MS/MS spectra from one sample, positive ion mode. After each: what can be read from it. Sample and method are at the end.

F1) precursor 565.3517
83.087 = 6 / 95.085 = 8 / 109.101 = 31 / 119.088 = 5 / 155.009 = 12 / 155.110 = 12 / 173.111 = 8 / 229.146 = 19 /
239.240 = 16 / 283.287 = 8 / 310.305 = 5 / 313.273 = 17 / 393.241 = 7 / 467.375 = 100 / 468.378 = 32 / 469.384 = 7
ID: A weak lead: PA 25:1;O, C28H53O9P, [M+H]+. This ion alone may not settle the call. (p = 0.58). RT 8.7 min.
Fragment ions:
  m/z 95.085 C7H11+
  m/z 109.101 C8H13+
  m/z 313.273 C19H37O3+
  m/z 393.241 C19H38O6P+
  m/z 467.375 C28H51O5+ (H3PO4 lost)

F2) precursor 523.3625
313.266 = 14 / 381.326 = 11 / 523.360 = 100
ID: Ion formula probably C28H52NaO7+. A better scan would help confirm this. RT 9.1 min.

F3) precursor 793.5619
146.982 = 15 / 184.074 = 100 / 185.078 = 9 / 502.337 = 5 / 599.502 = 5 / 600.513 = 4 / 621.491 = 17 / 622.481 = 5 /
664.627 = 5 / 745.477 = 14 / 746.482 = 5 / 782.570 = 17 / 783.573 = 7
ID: Ion formula probably C45H79NO8P+. What was isolated is the M+1 isotope of that ion. (p = 0.50). RT 9.4 min.

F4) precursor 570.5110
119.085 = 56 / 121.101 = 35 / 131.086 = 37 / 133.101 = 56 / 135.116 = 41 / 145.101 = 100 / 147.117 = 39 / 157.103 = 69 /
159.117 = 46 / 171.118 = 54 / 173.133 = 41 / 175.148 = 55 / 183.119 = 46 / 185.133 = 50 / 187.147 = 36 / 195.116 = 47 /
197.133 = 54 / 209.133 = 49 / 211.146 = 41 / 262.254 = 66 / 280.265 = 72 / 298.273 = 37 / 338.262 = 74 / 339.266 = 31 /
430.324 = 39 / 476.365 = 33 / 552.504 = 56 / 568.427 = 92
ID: C34H68NO5+; most likely C34H67NO5 as [M+H]+. No structure assigned. A better scan would help confirm this. (p = 0.89). RT 9.7 min.
Fragment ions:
  m/z 119.085 C9H11+
  m/z 121.101 C9H13+
  m/z 131.086 C10H11+
  m/z 133.101 C10H13+
  m/z 135.116 C10H15+
  m/z 145.101 C11H13+
  m/z 147.117 C11H15+
  m/z 159.117 C12H15+
  m/z 171.118 C13H15+
  m/z 173.133 C13H17+
  m/z 175.148 C13H19+
  m/z 185.133 C14H17+
  m/z 197.133 C15H17+
  m/z 262.254 C18H32N+
  m/z 280.265 C18H34NO+
  m/z 298.273 C18H36NO2+

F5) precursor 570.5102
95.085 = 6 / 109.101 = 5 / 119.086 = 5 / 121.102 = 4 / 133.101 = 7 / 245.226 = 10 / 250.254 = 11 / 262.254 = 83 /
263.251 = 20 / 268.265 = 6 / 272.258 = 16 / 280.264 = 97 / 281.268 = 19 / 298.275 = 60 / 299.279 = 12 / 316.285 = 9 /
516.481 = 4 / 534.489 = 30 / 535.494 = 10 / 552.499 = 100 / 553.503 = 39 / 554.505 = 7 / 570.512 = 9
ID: C34H68NO5+; most likely C34H67NO5 as [M+H]+. No structure assigned. (p = 0.99). RT 10.4 min.
Fragment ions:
  m/z 95.085 C7H11+
  m/z 109.101 C8H13+
  m/z 119.086 C9H11+
  m/z 121.102 C9H13+
  m/z 133.101 C10H13+
  m/z 245.226 C18H29+
  m/z 250.254 C17H32N+
  m/z 262.254 C18H32N+
  m/z 272.258 C16H34NO2+
  m/z 280.264 C18H34NO+
  m/z 298.275 C18H36NO2+
  m/z 316.285 C18H38NO3+
  m/z 534.489 C34H64NO3+ (2 H2O lost)
  m/z 552.499 C34H66NO4+ (H2O lost)
  m/z 570.512 C34H68NO5+ (precursor)

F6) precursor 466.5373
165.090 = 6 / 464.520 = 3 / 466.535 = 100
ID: Ion formula probably C32H68N+. A better scan would help confirm this. RT 10.7 min.

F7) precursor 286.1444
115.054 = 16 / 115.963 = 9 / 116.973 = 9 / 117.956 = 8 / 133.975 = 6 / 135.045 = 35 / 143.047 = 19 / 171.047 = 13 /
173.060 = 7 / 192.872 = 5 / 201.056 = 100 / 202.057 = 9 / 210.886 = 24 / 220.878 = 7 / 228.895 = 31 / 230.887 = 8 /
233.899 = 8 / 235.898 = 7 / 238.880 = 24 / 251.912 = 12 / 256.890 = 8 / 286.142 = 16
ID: Ion formula C17H20NO3+; adduct and structure open. A better scan would help confirm this. RT 11.6 min.

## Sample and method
Source given for the study: food metagenome
Mass spectrometer: maXis
Run details: setting: solid material, frozen; material: Carrots_raw; food category: food_source_plant; method: C18 reverse phase UHPLC, ESI positive, Bruker maXis impact HD; extract: ethanol-water (19:1)
Project: GFOP - Food - Beverage - Data set 1
Repository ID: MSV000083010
